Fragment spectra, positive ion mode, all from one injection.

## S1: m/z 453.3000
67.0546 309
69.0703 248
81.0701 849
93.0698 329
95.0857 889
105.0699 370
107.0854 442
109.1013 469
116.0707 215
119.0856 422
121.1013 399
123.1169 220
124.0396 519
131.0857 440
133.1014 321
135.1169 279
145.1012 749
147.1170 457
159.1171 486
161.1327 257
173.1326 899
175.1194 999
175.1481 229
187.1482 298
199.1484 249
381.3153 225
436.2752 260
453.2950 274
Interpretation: Mass differences fit NH3 to 436.2752. Fragments with one fitting formula: 173.1326 C13H17+, 161.1327 C12H17+, 159.1171 C12H15+, 147.1170 C11H15+, 145.1012 C11H13+, 135.1169 C10H15+, 133.1014 C10H13+, 131.0857 C10H11+, 123.1169 C9H15+, 119.0856 C9H11+, 116.0707 C5H10NO2+, 109.1013 C8H13+, 107.0854 C8H11+, 105.0699 C8H9+, 95.0857 C7H11+, 93.0698 C7H9+, 81.0701 C6H9+, 69.0703 C5H9+, 67.0546 C5H7+. Retention 234 s.

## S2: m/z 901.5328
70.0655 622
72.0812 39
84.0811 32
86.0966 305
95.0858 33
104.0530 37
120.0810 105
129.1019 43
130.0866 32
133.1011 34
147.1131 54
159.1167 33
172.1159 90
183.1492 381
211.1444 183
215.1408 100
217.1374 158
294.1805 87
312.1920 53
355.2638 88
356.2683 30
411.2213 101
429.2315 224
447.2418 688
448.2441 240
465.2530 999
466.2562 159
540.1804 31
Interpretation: Fragments with one fitting formula: 120.0810 C8H10N+, 86.0966 C5H12N+, 70.0655 C4H8N+. Often a marker: 86.0966 (leucine or isoleucine immonium), 70.0655 (proline immonium); isomers are possible. Retention 235 s.

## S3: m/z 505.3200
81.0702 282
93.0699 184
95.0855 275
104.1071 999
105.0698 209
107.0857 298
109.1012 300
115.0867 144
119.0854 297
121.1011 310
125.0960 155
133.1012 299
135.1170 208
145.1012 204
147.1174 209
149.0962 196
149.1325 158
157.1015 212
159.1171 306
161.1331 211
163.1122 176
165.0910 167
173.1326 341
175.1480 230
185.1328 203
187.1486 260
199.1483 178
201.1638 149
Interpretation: Fragments with one fitting formula: 173.1326 C13H17+, 163.1122 C11H15O+, 161.1331 C12H17+, 159.1171 C12H15+, 157.1015 C12H13+, 149.1325 C11H17+, 147.1174 C11H15+, 145.1012 C11H13+, 135.1170 C10H15+, 133.1012 C10H13+, 119.0854 C9H11+, 115.0867 C5H11N2O+, 109.1012 C8H13+, 107.0857 C8H11+, 105.0698 C8H9+, 104.1071 C5H14NO+, 95.0855 C7H11+, 93.0699 C7H9+, 81.0702 C6H9+. Often a marker: 104.1071 (choline); isomers are possible. Retention 235 s.

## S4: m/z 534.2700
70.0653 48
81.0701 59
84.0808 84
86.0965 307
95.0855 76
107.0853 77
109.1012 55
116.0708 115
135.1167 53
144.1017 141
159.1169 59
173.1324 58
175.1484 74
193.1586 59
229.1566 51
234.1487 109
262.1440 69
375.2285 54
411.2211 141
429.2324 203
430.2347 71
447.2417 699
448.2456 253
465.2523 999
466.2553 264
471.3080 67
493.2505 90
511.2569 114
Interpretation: Fragments with one fitting formula: 173.1324 C13H17+, 159.1169 C12H15+, 135.1167 C10H15+, 116.0708 C5H10NO2+, 109.1012 C8H13+, 107.0853 C8H11+, 95.0855 C7H11+, 86.0965 C5H12N+, 84.0808 C5H10N+, 81.0701 C6H9+. Often a marker: 86.0965 (leucine or isoleucine immonium); isomers are possible. Retention 237 s.

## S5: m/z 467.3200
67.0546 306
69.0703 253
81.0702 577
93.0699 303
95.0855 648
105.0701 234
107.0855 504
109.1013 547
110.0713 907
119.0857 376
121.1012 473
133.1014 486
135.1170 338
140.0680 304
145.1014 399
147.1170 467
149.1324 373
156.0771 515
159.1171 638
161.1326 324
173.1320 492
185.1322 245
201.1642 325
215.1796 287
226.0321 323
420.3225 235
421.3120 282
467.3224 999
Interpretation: Fragments with one fitting formula: 173.1320 C13H17+, 161.1326 C12H17+, 159.1171 C12H15+, 149.1324 C11H17+, 147.1170 C11H15+, 145.1014 C11H13+, 135.1170 C10H15+, 133.1014 C10H13+, 119.0857 C9H11+, 109.1013 C8H13+, 107.0855 C8H11+, 105.0701 C8H9+, 95.0855 C7H11+, 93.0699 C7H9+, 81.0702 C6H9+, 69.0703 C5H9+, 67.0546 C5H7+. Retention 237 s.

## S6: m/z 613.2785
81.0702 38
86.0967 80 C5H12N+
95.0857 43 C7H11+
97.0287 111 C5H5O2+
107.0856 36
119.0859 38
126.0220 343 C2H8NO3S+
140.0685 75
145.1015 64 C11H13+
159.1173 78 C12H15+
208.0643 155 C7H14NO4S+
209.1325 153
213.1637 85 C16H21+
227.1432 117 C16H19O+
227.1797 82 C17H23+
319.2414 193
320.2464 38
337.2518 382
338.2560 123
462.2674 999 C22H40NO9+
463.2704 361
480.2779 344 C22H42NO10+
481.2813 107
498.2876 191
499.2963 62 C23H47O9S+
516.2990 72 C26H46NO7S+ (loss of H3NO3S)
573.2746 71 C25H49O10S2+ (loss of CN2)
591.2824 59
Interpretation: [M+NH4]+ of C26H45NO10S2; a weak lead is 3-Sulfocholyltaurine, CC(CCC(=O)NCCS(=O)(=O)O)C1CCC2C3C(O)CC4CC(OS(=O)(=O)O)CCC4(C)C3CC(O)C12C or something close to it. Likely class: Steroids and steroid derivatives. Retention 238 s.
Candidates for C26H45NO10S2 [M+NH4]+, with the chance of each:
3-Sulfocholyltaurine, CC(CCC(=O)NCCS(=O)(=O)O)C1CCC2C3C(O)CC4CC(OS(=O)(=O)O)CCC4(C)C3CC(O)C12C, p=28%
CC(CCC(=O)NCCS(=O)(=O)O)C1CCC2C3C(OS(=O)(=O)O)CC4CC(O)CCC4(C)C3CC(O)C12C, p=14%
CC(CCC(=O)NCCS(=O)(=O)O)C1CCC2C3C(O)CC4CC(O)CCC4(C)C3CC(OS(=O)(=O)O)C12C (in silico), p=3%
none of these, p=55%

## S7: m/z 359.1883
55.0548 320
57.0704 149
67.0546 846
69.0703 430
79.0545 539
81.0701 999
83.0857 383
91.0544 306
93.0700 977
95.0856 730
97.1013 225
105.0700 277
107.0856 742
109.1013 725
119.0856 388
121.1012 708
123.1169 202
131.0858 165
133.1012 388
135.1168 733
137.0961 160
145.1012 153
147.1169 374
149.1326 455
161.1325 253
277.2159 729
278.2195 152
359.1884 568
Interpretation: Fragments with one fitting formula: 161.1325 C12H17+, 149.1326 C11H17+, 147.1169 C11H15+, 145.1012 C11H13+, 135.1168 C10H15+, 133.1012 C10H13+, 131.0858 C10H11+, 123.1169 C9H15+, 119.0856 C9H11+, 109.1013 C8H13+, 107.0856 C8H11+, 105.0700 C8H9+, 97.1013 C7H13+, 95.0856 C7H11+, 93.0700 C7H9+, 91.0544 C7H7+, 83.0857 C6H11+, 81.0701 C6H9+, 79.0545 C6H7+, 69.0703 C5H9+, 67.0546 C5H7+, 57.0704 C4H9+, 55.0548 C4H7+. Often a marker: 91.0544 (benzyl or tropylium); isomers are possible. Tentative formulas, best first: C18H31O5S+, score 0.26. Retention 238 s.

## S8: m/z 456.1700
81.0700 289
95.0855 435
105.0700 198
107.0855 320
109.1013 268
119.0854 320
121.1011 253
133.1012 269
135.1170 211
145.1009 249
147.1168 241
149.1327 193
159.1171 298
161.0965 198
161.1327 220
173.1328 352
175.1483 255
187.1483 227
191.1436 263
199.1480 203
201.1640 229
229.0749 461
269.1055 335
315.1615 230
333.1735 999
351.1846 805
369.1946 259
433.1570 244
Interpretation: Fragments with one fitting formula: 173.1328 C13H17+, 161.1327 C12H17+, 159.1171 C12H15+, 149.1327 C11H17+, 147.1168 C11H15+, 145.1009 C11H13+, 135.1170 C10H15+, 133.1012 C10H13+, 119.0854 C9H11+, 109.1013 C8H13+, 107.0855 C8H11+, 105.0700 C8H9+, 95.0855 C7H11+, 81.0700 C6H9+. Retention 239 s.

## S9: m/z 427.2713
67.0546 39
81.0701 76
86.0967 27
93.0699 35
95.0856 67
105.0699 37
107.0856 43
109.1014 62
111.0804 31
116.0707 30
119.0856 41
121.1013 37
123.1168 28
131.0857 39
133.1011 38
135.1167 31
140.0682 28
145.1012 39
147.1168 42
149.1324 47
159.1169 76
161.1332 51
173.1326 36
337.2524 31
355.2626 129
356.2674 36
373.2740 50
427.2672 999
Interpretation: Fragments with one fitting formula: 173.1326 C13H17+, 161.1332 C12H17+, 159.1169 C12H15+, 149.1324 C11H17+, 147.1168 C11H15+, 145.1012 C11H13+, 135.1167 C10H15+, 133.1011 C10H13+, 131.0857 C10H11+, 123.1168 C9H15+, 119.0856 C9H11+, 116.0707 C5H10NO2+, 109.1014 C8H13+, 107.0856 C8H11+, 105.0699 C8H9+, 95.0856 C7H11+, 93.0699 C7H9+, 86.0967 C5H12N+, 81.0701 C6H9+, 67.0546 C5H7+. Often a marker: 86.0967 (leucine or isoleucine immonium); isomers are possible. Retention 239 s.

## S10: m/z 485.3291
81.0701 417 C6H9+
93.0700 427 C7H9+
95.0855 999 C7H11+
105.0699 431 C8H9+
107.0855 679 C8H11+
109.1012 555 C8H13+
111.0805 385 C7H11O+
119.0855 852 C9H11+
121.1011 628
131.0855 385 C10H11+
133.1011 695 C10H13+
135.1167 482 C10H15+
145.1012 812 C11H13+
147.1168 589 C11H15+
149.1326 409 C11H17+
157.1013 505 C12H13+
159.1169 796 C12H15+
161.1325 561 C12H17+
171.1168 561 C13H15+
173.1325 928 C13H17+
175.1481 668 C13H19+
185.1325 420 C14H17+
187.1480 685 C14H19+
189.1637 312 C14H21+
199.1479 380 C15H19+
201.1636 534 C15H21+
229.1587 407 C16H21O+
467.3179 412 C30H43O4+ (loss of H2O)
Interpretation: Likely formula C30H44O5 ([M+H]+, ion C30H45O5+). Retention 239 s.

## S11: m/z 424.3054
95.0855 82 C7H11+
121.1011 51
145.1011 58 C11H13+
157.1013 48 C12H13+
159.1168 44 C12H15+
199.1479 51 C15H19+
209.1327 74 C16H17+
225.1637 57 C17H21+
227.1430 84 C16H19O+
235.1481 135
243.1377 65
245.1534 161
253.1586 142
271.1689 260
272.1721 57
285.1846 52
297.1840 74
307.2412 49 C23H31+
317.2263 163
318.2293 47
335.2367 430 C24H31O+ (loss of H11NO4)
336.2399 128
353.2477 999 C24H33O2+ (loss of H9NO3)
354.2511 289
371.2582 408 C24H35O3+ (loss of 2 H2O + NH3)
372.2613 103
389.2688 240 C24H37O4+ (loss of H2O + NH3)
390.2720 74
Interpretation: [M+NH4]+ of C24H38O5; best candidate, uncertain: 7-Ketodeoxycholic acid, CC(CCC(=O)O)C1CCC2C3C(=O)CC4CC(O)CCC4(C)C3CC(O)C12C. Likely class: Steroids and steroid derivatives. Retention 241 s.
Candidates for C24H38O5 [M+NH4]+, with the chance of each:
7-Ketodeoxycholic acid, CC(CCC(=O)O)C1CCC2C3C(=O)CC4CC(O)CCC4(C)C3CC(O)C12C, p=66%
none of these, p=34%

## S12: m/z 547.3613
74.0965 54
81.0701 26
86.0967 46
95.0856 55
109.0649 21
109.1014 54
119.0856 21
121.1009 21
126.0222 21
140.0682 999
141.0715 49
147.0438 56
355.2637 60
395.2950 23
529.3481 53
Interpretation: Ion formula probably C32H51O7+. This scan alone may not settle the call. Much of the strong signal is not assigned to this ion. Retention 243 s.

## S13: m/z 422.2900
81.0701 88 C6H9+
93.0700 82 C7H9+
95.0854 179 C7H11+
107.0855 110 C8H11+
109.1013 95 C8H13+
119.0856 94 C9H11+
121.1013 94
133.1011 81 C10H13+
137.0598 66 C8H9O2+
145.1011 99 C11H13+
147.1166 82 C11H15+
157.1009 91 C12H13+
159.1169 108 C12H15+
163.0753 64 C10H11O2+
173.1325 69 C13H17+
199.1481 89 C15H19+
209.1333 104 C16H17+
229.1592 105 C16H21O+
243.1376 311
323.2374 166 C23H31O+ (loss of CH9NO4)
333.2227 135 C24H29O+ (loss of H11NO4)
351.2322 470 C24H31O2+ (loss of H9NO3)
352.2360 119
369.2425 999 C24H33O3+ (loss of 2 H2O + NH3)
370.2458 264
387.2532 564 C24H35O4+ (loss of H2O + NH3)
388.2569 151
405.2657 177 C24H37O5+ (loss of NH3)
Interpretation: [M+NH4]+ of C24H36O5; a weak lead is 3a-7,12-diketo-cholanic-acid, CC(CCC(=O)O)C1CCC2C3C(=O)CC4CC(O)CCC4(C)C3CC(=O)C12C or something close to it. Likely class: Steroids and steroid derivatives. Retention 244 s.
Candidates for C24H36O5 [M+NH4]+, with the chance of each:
3a-7,12-diketo-cholanic-acid, CC(CCC(=O)O)C1CCC2C3C(=O)CC4CC(O)CCC4(C)C3CC(=O)C12C, p=45%
none of these, p=55%

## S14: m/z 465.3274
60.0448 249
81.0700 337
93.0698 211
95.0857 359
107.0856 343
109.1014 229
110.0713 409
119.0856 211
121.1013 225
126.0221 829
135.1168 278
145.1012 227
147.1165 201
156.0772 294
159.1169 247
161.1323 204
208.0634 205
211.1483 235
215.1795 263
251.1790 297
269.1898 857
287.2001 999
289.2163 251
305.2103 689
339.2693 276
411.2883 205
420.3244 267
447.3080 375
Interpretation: Fragments with one fitting formula: 161.1323 C12H17+, 159.1169 C12H15+, 147.1165 C11H15+, 145.1012 C11H13+, 135.1168 C10H15+, 119.0856 C9H11+, 109.1014 C8H13+, 107.0856 C8H11+, 95.0857 C7H11+, 93.0698 C7H9+, 81.0700 C6H9+, 60.0448 C2H6NO+. Retention 244 s.

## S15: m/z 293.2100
57.0704 160 C4H9+
60.0449 206
67.0547 243 C5H7+
69.0702 217 C5H9+
71.0860 155 C5H11+
81.0701 245 C6H9+
83.0858 148 C6H11+
85.0649 171 C5H9O+
93.0696 164 C7H9+
95.0492 215 C6H7O+
95.0855 287 C7H11+
105.0699 128 C8H9+
107.0855 196 C8H11+
109.1011 178 C8H13+
113.9638 999
119.0857 138 C9H11+
121.1011 158
131.9742 421
133.1012 131 C10H13+
145.1012 148 C11H13+
151.1119 509 C10H15O+
154.9900 254
159.1172 168 C12H15+
214.1001 222
226.1105 204
235.1156 155
275.2008 228 C18H27O2+ (loss of H2O)
293.2100 567 C18H29O3+ precursor
Interpretation: The ion is C18H29O3+. Retention 245 s.

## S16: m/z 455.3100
81.0700 495 C6H9+
95.0855 999 C7H11+
105.0699 333 C8H9+
107.0856 578 C8H11+
109.1012 681 C8H13+
119.0856 567 C9H11+
121.1012 535
123.0805 488 C8H11O+
133.1013 662 C10H13+
135.1168 405 C10H15+
137.0963 301 C9H13O+
145.1012 575 C11H13+
147.1170 487 C11H15+
149.1323 342 C11H17+
159.1169 561 C12H15+
161.1323 461 C12H17+
163.1482 372 C12H19+
173.1323 645 C13H17+
175.1481 650 C13H19+
185.1328 337 C14H17+
187.1484 711 C14H19+
189.1639 484 C14H21+
191.1430 368 C13H19O+
201.1635 464 C15H21+
219.1745 334 C15H23O+
393.3144 396 C26H42NaO+ (loss of CH2O3)
411.3253 510 C26H44NaO2+ (loss of CO2)
455.3131 615 C27H44NaO4+ precursor
Interpretation: Ion formula probably C27H44NaO4+. This ion alone may not settle the call. Retention 247 s.

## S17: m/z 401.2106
69.0704 67 C5H9+
71.0860 105 C5H11+
76.0219 90 C2H6NS+
81.0701 133 C6H9+
95.0854 108 C7H11+
104.0707 93 C4H10NO2+
107.0857 72 C8H11+
116.0165 80 C4H6NOS+
120.0446 66 C7H6NO+
121.1009 59
139.0214 74 C7H7OS+
145.0608 184 C5H9N2O3+
154.0323 96 C7H8NOS+
155.1433 142 C10H19O+
162.0222 167 C5H8NO3S+
179.0486 169
222.1854 924 C14H24NO+
223.1692 77 C14H23O2+
223.1890 140
239.1470 80 C14H23OS+
240.1955 66 C14H26NO2+
262.1808 135 C16H24NO2+
280.1725 544 C16H26NOS+
281.1753 106
299.0305 60
308.1673 999 C17H26NO2S+ (loss of C2H7NO3)
309.1706 209
319.2255 101
Interpretation: Likely formula C19H32N2O5S ([M+H]+, ion C19H33N2O5S+). Likely class: Carboxylic acids and derivatives. Retention 247 s.

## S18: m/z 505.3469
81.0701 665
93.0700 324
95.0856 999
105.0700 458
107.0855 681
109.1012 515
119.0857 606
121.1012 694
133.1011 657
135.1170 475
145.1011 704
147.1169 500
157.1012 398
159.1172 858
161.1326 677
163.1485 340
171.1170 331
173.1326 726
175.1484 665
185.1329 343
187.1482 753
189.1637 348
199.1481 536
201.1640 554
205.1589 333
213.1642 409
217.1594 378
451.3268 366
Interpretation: Fragments with one fitting formula: 173.1326 C13H17+, 171.1170 C13H15+, 163.1485 C12H19+, 161.1326 C12H17+, 159.1172 C12H15+, 157.1012 C12H13+, 147.1169 C11H15+, 145.1011 C11H13+, 135.1170 C10H15+, 133.1011 C10H13+, 119.0857 C9H11+, 109.1012 C8H13+, 107.0855 C8H11+, 105.0700 C8H9+, 95.0856 C7H11+, 93.0700 C7H9+, 81.0701 C6H9+. Tentative formulas, best first: C37H45O+, score 0.14; C25H49N2O8+, score 0.08. Retention 247 s.

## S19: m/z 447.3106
67.0547 48 C5H7+
81.0701 88 C6H9+
93.0700 56 C7H9+
95.0855 89 C7H11+
101.0597 48 C5H9O2+
107.0854 75 C8H11+
109.1014 60 C8H13+
121.1015 78
133.1013 56 C10H13+
135.1169 47 C10H15+
145.1012 76 C11H13+
147.1171 101 C11H15+
157.1016 55 C12H13+
159.1172 101 C12H15+
168.0326 45
171.1168 56 C13H15+
173.1328 45 C13H17+
251.1787 51
253.1949 455 C19H25+
254.1977 96
269.1910 88 C19H25O+
271.2054 999 C19H27O+
272.2085 200
287.2011 70 C19H27O2+
289.2159 307 C19H29O2+
290.2183 53
429.3034 63
447.3137 144 C27H43O5+ precursor
Interpretation: Likely formula C27H42O5 ([M+H]+, ion C27H43O5+). Likely class: Steroids and steroid derivatives. Retention 248 s.

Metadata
Sample origin: Mus musculus
Acquired on: Q Exactive
Preparation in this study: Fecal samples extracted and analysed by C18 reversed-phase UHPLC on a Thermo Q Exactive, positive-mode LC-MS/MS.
Sample: treatment: sleep disruption; material: feces; medium: regular chow diet; strain: C57BL/6N; time: day 4 of sleep disruption; method: C18 RP UHPLC, Q Exactive, positive mode; latitude and longitude as deposited: 42.06 N, 87.67 W
Study: ONR MouseStudy
Accession: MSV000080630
